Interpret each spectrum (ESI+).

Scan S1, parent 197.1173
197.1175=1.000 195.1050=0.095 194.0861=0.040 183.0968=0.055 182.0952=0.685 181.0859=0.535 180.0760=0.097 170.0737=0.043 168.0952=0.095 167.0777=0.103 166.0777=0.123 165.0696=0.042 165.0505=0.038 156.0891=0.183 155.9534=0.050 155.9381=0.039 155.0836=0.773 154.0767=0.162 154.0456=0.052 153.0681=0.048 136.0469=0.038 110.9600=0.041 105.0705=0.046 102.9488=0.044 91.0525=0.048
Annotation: Ion formula probably C11H17O3+. Possibly formed in the source. Retention 6.6 min.

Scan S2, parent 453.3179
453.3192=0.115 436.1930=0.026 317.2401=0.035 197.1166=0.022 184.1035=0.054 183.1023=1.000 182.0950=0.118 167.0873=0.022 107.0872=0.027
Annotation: Ion formula probably C24H46NaO6+. Confidence 0.66. Retention 6.8 min.

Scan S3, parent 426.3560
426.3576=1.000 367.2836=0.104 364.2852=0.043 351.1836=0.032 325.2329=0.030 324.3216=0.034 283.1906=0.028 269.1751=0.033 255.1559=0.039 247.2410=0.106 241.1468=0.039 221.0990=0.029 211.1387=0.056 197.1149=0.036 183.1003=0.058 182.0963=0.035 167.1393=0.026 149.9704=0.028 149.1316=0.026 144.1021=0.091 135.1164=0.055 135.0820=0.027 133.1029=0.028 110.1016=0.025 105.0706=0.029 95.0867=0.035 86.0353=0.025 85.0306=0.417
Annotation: Ion formula probably C25H48NO4+. Retention 6.8 min.

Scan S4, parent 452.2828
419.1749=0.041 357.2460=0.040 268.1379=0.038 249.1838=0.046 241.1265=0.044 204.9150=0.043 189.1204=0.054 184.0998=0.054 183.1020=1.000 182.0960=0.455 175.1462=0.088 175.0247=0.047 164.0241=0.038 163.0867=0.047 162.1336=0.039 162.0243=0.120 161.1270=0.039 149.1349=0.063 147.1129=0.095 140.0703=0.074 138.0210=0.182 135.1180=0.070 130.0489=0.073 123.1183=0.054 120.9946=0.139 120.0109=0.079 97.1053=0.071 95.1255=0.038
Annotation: C25H42NO4S+; most likely C25H41NO4S as [M+H]+. No structure assigned. Likely class: Carboxylic acids and derivatives. A better scan would help confirm this. Confidence 0.91. Retention 6.9 min.
Peaks:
  120.0109: C3H6NO2S+
  120.9946: C3H5O3S+
  130.0489: C5H8NO3+
  138.0210: C3H8NO3S+
  140.0703: C7H10NO2+
  182.0960: C13H12N+
  241.1265: C13H21O2S+
  249.1838: C16H25O2+

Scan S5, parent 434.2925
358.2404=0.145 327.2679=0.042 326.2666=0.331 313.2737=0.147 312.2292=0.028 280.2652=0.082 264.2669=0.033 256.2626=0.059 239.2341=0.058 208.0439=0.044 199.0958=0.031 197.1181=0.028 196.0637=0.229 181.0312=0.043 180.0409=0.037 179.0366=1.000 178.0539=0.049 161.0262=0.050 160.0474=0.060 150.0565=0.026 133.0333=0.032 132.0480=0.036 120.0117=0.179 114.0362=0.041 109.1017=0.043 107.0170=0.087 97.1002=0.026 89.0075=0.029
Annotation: Ion formula C22H44NO5S+; adduct and structure open. Retention 6.9 min.

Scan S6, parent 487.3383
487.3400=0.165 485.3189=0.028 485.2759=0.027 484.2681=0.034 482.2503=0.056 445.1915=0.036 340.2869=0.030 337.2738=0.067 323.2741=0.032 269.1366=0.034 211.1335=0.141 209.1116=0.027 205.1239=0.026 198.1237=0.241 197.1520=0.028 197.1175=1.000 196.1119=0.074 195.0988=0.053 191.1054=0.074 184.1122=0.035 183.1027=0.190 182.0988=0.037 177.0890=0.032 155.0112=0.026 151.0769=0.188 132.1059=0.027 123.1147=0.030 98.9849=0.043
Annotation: Ion formula probably C28H48NaO5+. Another ion of the same compound would help confirm this. Confidence 0.72. Retention 7.0 min.
Peaks:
  195.0988: C9H16NaO3+
  197.1175: C11H17O3+
  211.1335: C12H19O3+
  337.2738: C21H37O3+
  487.3400: C28H48NaO5+ precursor

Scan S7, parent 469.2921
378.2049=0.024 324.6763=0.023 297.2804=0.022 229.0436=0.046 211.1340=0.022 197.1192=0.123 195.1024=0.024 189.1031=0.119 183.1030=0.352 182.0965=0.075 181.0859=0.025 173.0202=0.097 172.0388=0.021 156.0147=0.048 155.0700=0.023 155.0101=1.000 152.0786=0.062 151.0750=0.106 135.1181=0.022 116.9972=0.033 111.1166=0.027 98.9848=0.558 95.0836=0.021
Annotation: Tentatively the lipid LPG O-16:1 (C22H45O8P, [M+H]+). Confidence 0.59. Retention 7.0 min.
Peaks:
  98.9848: H4O4P+
  151.0750: C9H11O2+
  155.0101: C3H8O5P+
  173.0202: C3H10O6P+

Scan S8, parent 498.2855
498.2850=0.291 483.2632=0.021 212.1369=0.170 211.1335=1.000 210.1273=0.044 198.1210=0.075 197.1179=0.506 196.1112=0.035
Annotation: Ion formula probably C24H45NNaO6S+. Another ion of the same compound would help confirm this. Confidence 0.56. Retention 7.0 min.
Peaks:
  197.1179: C11H17O3+
  210.1273: C15H16N+
  211.1335: C12H19O3+
  498.2850: C24H45NNaO6S+ precursor

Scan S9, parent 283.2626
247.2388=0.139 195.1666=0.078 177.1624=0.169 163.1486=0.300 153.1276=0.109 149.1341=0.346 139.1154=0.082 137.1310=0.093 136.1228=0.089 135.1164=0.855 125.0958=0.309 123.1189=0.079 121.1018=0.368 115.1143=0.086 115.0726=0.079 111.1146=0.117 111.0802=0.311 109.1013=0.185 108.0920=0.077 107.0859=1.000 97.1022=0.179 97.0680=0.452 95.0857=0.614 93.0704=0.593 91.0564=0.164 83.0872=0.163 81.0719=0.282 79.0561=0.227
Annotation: C18H35O2+; most likely C18H34O2 as [M+H]+. No structure assigned. Likely class: Fatty Acyls. Confidence 0.85. Retention 7.1 min.
Peaks:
  93.0704: C7H9+
  95.0857: C7H11+
  107.0859: C8H11+
  109.1013: C8H13+
  111.0802: C7H11O+
  121.1018: C9H13+
  125.0958: C8H13O+
  135.1164: C10H15+
  153.1276: C10H17O+

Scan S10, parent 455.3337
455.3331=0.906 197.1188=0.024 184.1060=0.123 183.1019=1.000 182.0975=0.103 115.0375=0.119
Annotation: C24H48NaO6+; most likely C24H48O6 as [M+Na]+. No structure assigned. Likely class: Fatty Acyls. A better scan would help confirm this. Confidence 0.91. Retention 7.2 min.
Peaks:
  115.0375: C3H8NaO3+
  455.3331: C24H48NaO6+ precursor

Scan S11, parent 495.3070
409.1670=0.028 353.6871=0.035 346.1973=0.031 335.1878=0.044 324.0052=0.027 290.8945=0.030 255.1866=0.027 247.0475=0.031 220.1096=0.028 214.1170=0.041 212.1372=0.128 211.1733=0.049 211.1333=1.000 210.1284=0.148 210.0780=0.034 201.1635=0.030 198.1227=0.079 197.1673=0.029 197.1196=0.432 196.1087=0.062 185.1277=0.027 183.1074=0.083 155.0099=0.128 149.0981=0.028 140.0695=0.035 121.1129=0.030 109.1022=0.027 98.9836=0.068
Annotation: Tentatively the lipid LPG O-18:2 (C24H47O8P, [M+H]+). A better scan would help confirm this. Confidence 0.52. Retention 7.2 min.
Peaks:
  98.9836: H4O4P+
  155.0099: C3H8O5P+
  211.1333: C12H19O3+

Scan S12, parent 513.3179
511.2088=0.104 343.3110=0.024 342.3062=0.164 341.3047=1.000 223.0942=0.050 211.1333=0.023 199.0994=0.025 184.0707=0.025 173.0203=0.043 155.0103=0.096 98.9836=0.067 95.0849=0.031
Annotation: Probably LPG 18:0, C24H49O9P, as [M+H]+. Confidence 0.76. Retention 7.5 min.
Peaks:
  98.9836: H4O4P+
  155.0103: C3H8O5P+
  173.0203: C3H10O6P+
  341.3047: C21H41O3+

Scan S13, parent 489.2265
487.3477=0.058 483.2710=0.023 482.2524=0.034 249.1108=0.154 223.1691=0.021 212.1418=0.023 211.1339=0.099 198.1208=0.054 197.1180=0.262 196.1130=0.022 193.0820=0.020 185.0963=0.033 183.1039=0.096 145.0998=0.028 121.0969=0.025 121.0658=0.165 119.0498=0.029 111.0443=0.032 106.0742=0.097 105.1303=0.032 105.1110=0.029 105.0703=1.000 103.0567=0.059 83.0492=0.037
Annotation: Ion formula probably C30H33O6+. Another ion of the same compound would help confirm this. Confidence 0.82. Retention 7.5 min.
Peaks:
  105.0703: C8H9+
  197.1180: C11H17O3+

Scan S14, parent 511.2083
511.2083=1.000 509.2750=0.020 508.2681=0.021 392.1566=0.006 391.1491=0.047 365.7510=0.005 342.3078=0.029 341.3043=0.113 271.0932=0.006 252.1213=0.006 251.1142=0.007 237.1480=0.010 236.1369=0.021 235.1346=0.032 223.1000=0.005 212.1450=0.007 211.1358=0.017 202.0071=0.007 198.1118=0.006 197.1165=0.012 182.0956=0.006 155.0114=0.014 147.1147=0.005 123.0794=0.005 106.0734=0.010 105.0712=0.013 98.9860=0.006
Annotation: Ion formula probably C30H32NaO6+. Another ion of the same compound would help confirm this. Retention 7.5 min.

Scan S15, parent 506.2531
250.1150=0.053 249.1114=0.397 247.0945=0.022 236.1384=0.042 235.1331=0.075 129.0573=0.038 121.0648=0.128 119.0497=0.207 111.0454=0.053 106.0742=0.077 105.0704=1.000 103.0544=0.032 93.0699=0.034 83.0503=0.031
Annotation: [M+NH4]+ of C30H32O6; a weak lead is Cc1ccc(C2OCC(C3OC(c4ccc(C)cc4)OC4COC(c5ccc(C)cc5)OC43)O2)cc1 or something close to it. Confidence 0.51. Retention 7.5 min.
Peaks:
  105.0704: C8H9+
  119.0497: C8H7O+
  121.0648: C8H9O+
  235.1331: C14H19O3+
  249.1114: C14H17O4+
Candidates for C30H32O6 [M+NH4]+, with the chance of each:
  Cc1ccc(C2OCC(C3OC(c4ccc(C)cc4)OC4COC(c5ccc(C)cc5)OC43)O2)cc1 (19%)
  something else (81%)

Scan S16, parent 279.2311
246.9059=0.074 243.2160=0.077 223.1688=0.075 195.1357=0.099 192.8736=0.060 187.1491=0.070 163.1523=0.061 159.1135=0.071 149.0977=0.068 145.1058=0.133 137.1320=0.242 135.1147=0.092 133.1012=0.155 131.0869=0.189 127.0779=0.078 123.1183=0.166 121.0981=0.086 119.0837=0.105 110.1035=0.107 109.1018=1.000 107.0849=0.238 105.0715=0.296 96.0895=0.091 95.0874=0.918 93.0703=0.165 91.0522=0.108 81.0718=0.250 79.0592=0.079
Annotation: Ion formula C18H31O2+; adduct and structure open. A better scan would help confirm this. Retention 7.6 min.

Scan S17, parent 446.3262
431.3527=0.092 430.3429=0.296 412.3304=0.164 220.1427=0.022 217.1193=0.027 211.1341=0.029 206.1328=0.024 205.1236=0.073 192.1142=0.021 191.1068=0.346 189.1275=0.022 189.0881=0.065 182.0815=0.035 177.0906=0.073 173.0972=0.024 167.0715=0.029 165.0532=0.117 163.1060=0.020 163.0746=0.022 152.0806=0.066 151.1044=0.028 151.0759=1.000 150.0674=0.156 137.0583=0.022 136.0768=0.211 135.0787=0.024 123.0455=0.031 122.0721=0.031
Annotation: Ion formula C27H44NO4+; adduct and structure open. Likely class: Carboxylic acids and derivatives. A better scan would help confirm this. Confidence 0.98. Retention 7.6 min.
Peaks:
  150.0674: C9H10O2+•
  151.0759: C9H11O2+
  177.0906: C11H13O2+
  191.1068: C12H15O2+

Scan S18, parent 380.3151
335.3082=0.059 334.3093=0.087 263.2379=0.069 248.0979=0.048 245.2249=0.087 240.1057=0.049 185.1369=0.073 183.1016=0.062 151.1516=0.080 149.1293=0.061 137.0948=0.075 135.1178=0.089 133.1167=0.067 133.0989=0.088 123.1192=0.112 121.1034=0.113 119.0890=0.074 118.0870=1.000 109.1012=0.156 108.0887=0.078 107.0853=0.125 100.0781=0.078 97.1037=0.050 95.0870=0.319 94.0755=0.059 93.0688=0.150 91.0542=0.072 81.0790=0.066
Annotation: Tentatively the lipid FA 18:2 amide of valine (C23H41NO3, [M+H]+). A better scan would help confirm this. Confidence 0.59. Retention 7.7 min.
Peaks:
  91.0542: C7H7+
  107.0853: C8H11+
  109.1012: C8H13+
  118.0870: C5H12NO2+
  263.2379: C18H31O+
  334.3093: C22H40NO+

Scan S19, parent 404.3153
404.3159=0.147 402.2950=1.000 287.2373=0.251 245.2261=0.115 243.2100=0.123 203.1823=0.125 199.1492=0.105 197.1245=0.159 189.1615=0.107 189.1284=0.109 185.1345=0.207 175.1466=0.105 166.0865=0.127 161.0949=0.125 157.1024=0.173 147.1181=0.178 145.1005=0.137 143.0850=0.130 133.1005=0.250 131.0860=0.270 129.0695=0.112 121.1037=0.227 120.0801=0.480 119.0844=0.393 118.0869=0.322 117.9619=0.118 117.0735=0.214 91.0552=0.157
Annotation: Ion formula C25H42NO3+; adduct and structure open. Retention 7.7 min.

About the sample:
Sample origin: Mus musculus
Mass spectrometer: impact
Method: C18 RP-UHPLC, Bruker Maxis Impact, positive ESI
Extract: methanol-water (1:1)
Material: caecum tissue
Health: healthy
Study: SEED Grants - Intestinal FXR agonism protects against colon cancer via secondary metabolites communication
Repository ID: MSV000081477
